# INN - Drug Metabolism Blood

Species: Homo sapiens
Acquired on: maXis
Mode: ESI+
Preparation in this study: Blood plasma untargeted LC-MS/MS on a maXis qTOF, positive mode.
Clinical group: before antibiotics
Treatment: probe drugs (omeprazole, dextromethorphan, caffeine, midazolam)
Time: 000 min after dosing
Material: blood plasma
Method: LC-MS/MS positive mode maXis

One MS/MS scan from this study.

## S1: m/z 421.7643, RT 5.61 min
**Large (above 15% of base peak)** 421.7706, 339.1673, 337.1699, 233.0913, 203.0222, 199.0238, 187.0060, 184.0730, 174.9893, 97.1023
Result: By mass alone: 97.1023 C7H13+.
